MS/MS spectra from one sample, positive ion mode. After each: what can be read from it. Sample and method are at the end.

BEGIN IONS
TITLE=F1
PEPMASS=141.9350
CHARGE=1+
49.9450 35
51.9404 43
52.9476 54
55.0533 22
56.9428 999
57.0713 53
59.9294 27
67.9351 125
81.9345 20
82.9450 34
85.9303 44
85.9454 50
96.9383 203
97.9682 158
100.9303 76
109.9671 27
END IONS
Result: Reads as inorganic or metal-containing ion. Confidence 0.80.

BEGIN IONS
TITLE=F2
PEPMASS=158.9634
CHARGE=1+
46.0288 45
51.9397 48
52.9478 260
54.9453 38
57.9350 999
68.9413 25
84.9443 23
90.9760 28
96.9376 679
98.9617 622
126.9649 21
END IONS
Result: Reads as inorganic or metal-containing ion. Confidence 0.80.

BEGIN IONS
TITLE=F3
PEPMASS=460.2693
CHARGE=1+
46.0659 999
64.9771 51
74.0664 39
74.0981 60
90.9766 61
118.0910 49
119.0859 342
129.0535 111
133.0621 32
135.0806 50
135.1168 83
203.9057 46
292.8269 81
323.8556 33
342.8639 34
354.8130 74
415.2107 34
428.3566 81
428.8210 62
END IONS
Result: Main product ions: 135.1168 C10H15+, 135.0806 C9H11O+, 129.0535 C6H9O3+, 119.0859 C9H11+, 46.0659 C2H8N+. Best ion formula, uncertain: C26H38NO6+. Confidence 0.60.

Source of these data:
Source: Homo sapiens
MS platform: 6545 Q-TOF LC/MS
Data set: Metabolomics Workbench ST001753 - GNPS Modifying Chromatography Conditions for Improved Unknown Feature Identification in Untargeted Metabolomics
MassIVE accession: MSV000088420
